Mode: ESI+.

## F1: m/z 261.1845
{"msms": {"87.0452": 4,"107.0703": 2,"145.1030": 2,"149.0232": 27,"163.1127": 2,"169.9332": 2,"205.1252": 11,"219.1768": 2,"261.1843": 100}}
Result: Best ion formula, uncertain: C17H25O2+. This spectrum alone may not be enough to confirm it. tR 25 s.

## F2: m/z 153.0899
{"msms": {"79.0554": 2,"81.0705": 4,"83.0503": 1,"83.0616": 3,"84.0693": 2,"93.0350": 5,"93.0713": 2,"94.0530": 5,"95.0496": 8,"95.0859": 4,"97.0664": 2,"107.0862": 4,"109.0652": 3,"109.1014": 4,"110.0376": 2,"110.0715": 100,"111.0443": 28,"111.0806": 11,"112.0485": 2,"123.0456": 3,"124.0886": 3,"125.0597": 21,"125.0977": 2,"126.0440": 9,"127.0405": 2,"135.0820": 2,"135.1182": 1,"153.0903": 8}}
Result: Likely formula C9H12O2 ([M+H]+, ion C9H13O2+). tR 26 s.

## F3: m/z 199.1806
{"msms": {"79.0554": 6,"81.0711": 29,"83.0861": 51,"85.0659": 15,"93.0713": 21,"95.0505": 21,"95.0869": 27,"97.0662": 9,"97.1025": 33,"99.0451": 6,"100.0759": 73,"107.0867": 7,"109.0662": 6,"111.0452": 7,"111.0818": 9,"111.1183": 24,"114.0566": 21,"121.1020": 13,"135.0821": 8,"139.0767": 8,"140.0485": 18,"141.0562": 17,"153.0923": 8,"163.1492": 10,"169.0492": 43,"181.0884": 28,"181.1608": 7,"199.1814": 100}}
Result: Best ion formula, uncertain: C11H23N2O+. This scan alone may not settle the call. tR 26 s.

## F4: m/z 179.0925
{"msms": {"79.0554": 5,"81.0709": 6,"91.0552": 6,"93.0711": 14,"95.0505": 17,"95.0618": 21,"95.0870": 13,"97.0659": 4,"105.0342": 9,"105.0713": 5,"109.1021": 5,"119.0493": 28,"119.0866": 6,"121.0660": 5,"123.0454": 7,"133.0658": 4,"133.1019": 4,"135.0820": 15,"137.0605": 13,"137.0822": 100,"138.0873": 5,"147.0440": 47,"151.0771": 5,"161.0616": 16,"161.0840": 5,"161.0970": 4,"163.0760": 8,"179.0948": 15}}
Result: Best ion formula, uncertain: C8H11N4O+. This scan alone may not settle the call. tR 27 s.

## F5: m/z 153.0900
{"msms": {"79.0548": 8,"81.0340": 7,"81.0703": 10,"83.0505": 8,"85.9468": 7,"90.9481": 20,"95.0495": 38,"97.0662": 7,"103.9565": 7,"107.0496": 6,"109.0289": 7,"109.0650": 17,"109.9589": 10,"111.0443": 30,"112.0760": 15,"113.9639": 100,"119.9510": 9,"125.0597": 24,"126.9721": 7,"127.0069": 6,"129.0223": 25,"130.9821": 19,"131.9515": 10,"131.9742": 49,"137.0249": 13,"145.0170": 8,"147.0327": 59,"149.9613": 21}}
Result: Best ion formula, uncertain: C9H13O2+. This scan alone may not settle the call. Much of the strong signal is not assigned to this ion. tR 31 s.

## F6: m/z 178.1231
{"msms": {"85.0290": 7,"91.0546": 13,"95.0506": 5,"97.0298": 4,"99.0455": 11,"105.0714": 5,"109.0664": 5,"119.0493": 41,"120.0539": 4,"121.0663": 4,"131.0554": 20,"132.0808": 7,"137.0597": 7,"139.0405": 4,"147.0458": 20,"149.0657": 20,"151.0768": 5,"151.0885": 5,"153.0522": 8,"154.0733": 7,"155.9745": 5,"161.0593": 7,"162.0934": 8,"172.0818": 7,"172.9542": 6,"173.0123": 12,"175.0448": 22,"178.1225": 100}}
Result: Ion formula C11H16NO+; adduct and structure open. This scan alone may not settle the call. tR 32 s.

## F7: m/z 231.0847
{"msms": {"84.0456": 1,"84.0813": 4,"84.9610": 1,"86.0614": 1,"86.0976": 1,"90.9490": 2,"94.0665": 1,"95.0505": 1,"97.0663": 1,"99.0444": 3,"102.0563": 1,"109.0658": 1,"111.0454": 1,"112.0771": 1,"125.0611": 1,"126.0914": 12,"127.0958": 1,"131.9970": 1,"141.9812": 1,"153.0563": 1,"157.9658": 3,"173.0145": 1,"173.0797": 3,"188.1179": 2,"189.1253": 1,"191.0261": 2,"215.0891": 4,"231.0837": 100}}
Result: By mass alone: 126.0914 C7H12NO+, 99.0444 C5H7O2+, 84.0813 C5H10N+. Formula: undetermined. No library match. tR 33 s.

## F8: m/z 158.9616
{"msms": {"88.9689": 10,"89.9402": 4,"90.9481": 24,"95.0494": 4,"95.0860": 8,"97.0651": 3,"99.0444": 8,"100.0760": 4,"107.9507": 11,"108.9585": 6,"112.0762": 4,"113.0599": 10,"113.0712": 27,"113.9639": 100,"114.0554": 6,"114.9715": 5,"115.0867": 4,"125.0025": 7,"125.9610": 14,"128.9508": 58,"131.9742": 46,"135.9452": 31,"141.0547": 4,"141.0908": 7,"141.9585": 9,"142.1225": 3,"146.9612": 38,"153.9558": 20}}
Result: Likely inorganic or metal-containing ion. tR 34 s.

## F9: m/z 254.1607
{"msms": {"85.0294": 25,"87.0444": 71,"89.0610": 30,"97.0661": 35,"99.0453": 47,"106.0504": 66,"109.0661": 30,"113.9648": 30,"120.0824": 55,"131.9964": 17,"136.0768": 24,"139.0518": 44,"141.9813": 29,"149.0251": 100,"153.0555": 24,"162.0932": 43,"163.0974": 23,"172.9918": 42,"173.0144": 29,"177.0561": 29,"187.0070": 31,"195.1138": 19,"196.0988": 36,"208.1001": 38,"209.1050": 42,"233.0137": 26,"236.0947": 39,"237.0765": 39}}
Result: Best ion formula, uncertain: C10H24NO6+. This scan alone may not settle the call. Much of the strong signal is not assigned to this ion. tR 35 s.

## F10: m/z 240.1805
{"msms": {"89.0602": [44, "C4H9O2+"],"90.0634": 2,"107.0706": [5, "C4H11O3+ from *OCCOCCO"],"133.0859": 27,"134.0893": 2,"151.0963": [5, "C6H15O4+ from *OCCOCCOCCO"],"177.1120": [6, "C8H17O4+ (C2H9NO lost)"],"195.1226": [100, "C8H19O5+ (C2H7N lost)"],"196.1259": 11,"240.1801": [2, "C10H26NO5+ (precursor)"]}}
Result: Likely 3,6,9,12-Tetraoxatetradecan-1-ol, CCOCCOCCOCCOCCO (C10H22O5, [M+NH4]+). Class: Organooxygen compounds. tR 35 s.
Structure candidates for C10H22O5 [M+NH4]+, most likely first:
- 0.73 3,6,9,12-Tetraoxatetradecan-1-ol, CCOCCOCCOCCOCCO
- 0.27 not listed

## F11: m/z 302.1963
{"msms": {"84.0454": 3,"84.0821": 7,"85.0297": 6,"85.0659": 4,"86.0969": [24, "C5H12N+"],"97.0298": 5,"99.0454": 5,"116.0709": [12, "C5H10NO2+"],"123.0455": 6,"127.0391": [14, "C6H7O3+"],"137.0612": 5,"141.0554": [5, "C7H9O3+"],"143.1180": 8,"145.0495": [16, "C6H9O4+"],"147.0452": 4,"151.0388": [14, "C8H7O3+"],"157.1356": 6,"162.0782": 19,"177.0562": 2,"187.1467": 6,"200.1312": 10,"201.1262": 6,"202.1073": [73, "C9H16NO4+"],"203.0557": 7,"203.1136": 8,"204.9812": 3,"279.0208": 5,"302.1957": [100, "C15H28NO5+ (precursor)"]}}
Result: [M+H]+ of C15H27NO5; best candidate, uncertain: CC1(C)CC(OC(=O)CCC(=O)O)CC(C)(C)N1CCO. This scan alone may not settle the call. tR 36 s.
Structure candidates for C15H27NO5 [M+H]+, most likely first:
- 0.66 CC1(C)CC(OC(=O)CCC(=O)O)CC(C)(C)N1CCO
- 0.34 not listed

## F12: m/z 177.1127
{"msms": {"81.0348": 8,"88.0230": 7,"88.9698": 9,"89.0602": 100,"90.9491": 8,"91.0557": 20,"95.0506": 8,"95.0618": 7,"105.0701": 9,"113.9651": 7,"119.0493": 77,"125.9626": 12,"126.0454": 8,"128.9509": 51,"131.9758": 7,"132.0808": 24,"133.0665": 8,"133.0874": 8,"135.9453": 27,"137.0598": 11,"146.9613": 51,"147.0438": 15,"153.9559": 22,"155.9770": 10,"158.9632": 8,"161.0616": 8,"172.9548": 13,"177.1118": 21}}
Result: Ion formula C8H17O4+; adduct and structure open. This scan alone may not settle the call. Much of the strong signal is not assigned to this ion. tR 37 s.

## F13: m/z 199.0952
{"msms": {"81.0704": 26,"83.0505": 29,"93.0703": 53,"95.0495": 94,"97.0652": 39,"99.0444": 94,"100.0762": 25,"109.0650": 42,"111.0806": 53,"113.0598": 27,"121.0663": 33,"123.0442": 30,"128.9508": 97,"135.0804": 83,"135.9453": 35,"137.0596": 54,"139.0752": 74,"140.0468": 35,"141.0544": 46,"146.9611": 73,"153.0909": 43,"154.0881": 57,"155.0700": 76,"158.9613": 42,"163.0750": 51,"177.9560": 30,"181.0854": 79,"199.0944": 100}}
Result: Losses from the precursor: H2O to 181.0854, 2 H2O to 163.0750, C2H4O2 to 139.0752, CH2O2 + H2O to 135.0804. By mass alone: 135.0804 C9H11O+, 123.0442 C7H7O2+, 113.0598 C6H9O2+, 111.0806 C7H11O+, 109.0650 C7H9O+, 99.0444 C5H7O2+, 97.0652 C6H9O+, 95.0495 C6H7O+, 93.0703 C7H9+, 81.0704 C6H9+. Formula: undetermined. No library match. tR 39 s.

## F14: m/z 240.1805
{"msms": {"89.0602": [46, "C4H9O2+"],"90.0633": 2,"103.0393": 2,"107.0705": [5, "C4H11O3+ from *OCCOCCO"],"133.0859": 28,"134.0893": 2,"151.0964": [5, "C6H15O4+ from *OCCOCCOCCO"],"177.1120": [7, "C8H17O4+ (C2H9NO lost)"],"195.1226": [100, "C8H19O5+ (C2H7N lost)"],"196.1259": 11,"240.1795": [2, "C10H26NO5+ (precursor)"]}}
Result: Likely 3,6,9,12-Tetraoxatetradecan-1-ol, CCOCCOCCOCCOCCO (C10H22O5, [M+NH4]+). Class: Organooxygen compounds. tR 40 s.
Structure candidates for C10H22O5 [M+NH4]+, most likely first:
- 0.73 3,6,9,12-Tetraoxatetradecan-1-ol, CCOCCOCCOCCOCCO
- 0.27 not listed

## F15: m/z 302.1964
{"msms": {"81.0705": [6, "C6H9+"],"84.0814": 3,"86.0969": 2,"95.0858": 1,"102.0917": [100, "C5H12NO+"],"103.0949": 6,"116.0708": 3,"123.0444": [4, "C7H7O2+"],"123.1169": [26, "C9H15+"],"124.1203": 3,"128.1069": 3,"139.0388": 3,"147.0440": 3,"151.0389": [14, "C8H7O3+"],"159.0767": 1,"163.0393": 1,"165.0549": 2,"181.0495": 2,"184.1696": 2,"193.0493": 1,"200.1030": 4,"202.1074": 1,"203.0524": 1,"302.1959": [74, "C15H28NO5+ (precursor)"]}}
Result: Likely CC1(C)CC(OC(=O)CCC(=O)O)CC(C)(C)N1CCO (C15H27NO5, [M+H]+). tR 42 s.
Structure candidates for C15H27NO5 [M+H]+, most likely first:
- 0.71 CC1(C)CC(OC(=O)CCC(=O)O)CC(C)(C)N1CCO
- 0.29 not listed

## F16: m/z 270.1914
{"msms": {"84.0458": 8,"87.0446": [59, "C4H7O2+"],"89.0603": [16, "C4H9O2+"],"90.9488": 4,"95.0506": 9,"101.0611": 10,"114.0562": 9,"132.1036": 11,"144.9598": 4,"151.0986": 9,"165.0569": 14,"175.0964": [100, "C8H15O4+ (C3H13NO2 lost)"],"176.1022": 11,"191.0617": 14,"193.1096": 9,"200.0162": 12,"201.0229": 8,"201.9827": 11,"213.0233": 5,"229.0163": 16,"230.0267": 9,"231.0314": 21,"239.0928": 16,"247.0260": 19,"248.9041": 4,"253.1083": 10,"254.1144": 4,"254.1380": 29}}
Result: Likely formula C11H24O6 ([M+NH4]+, ion C11H28NO6+). This scan alone may not settle the call. tR 42 s.

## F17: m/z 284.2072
{"msms": {"81.0709": 9,"83.0499": 4,"84.0455": 10,"89.0601": [68, "C4H9O2+"],"101.0609": 5,"103.0401": 4,"109.0657": [4, "C7H9O+"],"116.0719": 14,"123.0814": [4, "C8H11O+"],"123.1184": 4,"133.0859": 53,"137.0604": [4, "C8H9O2+"],"152.0566": 19,"163.0760": 4,"165.0931": 13,"167.0717": 6,"171.9827": 4,"177.1135": 5,"183.1136": 21,"195.1248": 4,"217.0185": 4,"225.0244": 5,"239.1487": [100, "C10H23O6+ (C2H7N lost)"],"240.1554": 12,"242.9973": 8,"245.0127": 5,"266.1424": 4,"269.1621": 4}}
Result: Likely formula C12H26O6 ([M+NH4]+, ion C12H30NO6+). This scan alone may not settle the call. tR 43 s.

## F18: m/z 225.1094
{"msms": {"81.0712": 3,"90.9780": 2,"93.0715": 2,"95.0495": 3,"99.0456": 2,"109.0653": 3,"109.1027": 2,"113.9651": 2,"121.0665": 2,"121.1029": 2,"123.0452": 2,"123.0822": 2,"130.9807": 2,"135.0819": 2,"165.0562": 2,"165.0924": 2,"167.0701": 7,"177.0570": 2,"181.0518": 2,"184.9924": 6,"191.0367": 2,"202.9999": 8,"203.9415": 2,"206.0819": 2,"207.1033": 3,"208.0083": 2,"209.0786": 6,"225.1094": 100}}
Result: Formula: undetermined. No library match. tR 44 s.

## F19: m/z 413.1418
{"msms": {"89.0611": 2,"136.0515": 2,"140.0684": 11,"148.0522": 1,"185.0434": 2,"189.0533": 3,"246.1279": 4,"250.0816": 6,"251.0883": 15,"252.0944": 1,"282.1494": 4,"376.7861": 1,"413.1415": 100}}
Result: Ion formula C17H26NaO10+; adduct and structure open. This scan alone may not settle the call. tR 44 s.

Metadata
Source given for the study: environmental samples
Acquired on: Q Exactive
Sample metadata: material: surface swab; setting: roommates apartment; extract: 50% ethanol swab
Study: MS Human Habitat Group 4
Tags: Room, floor, furniture, environment
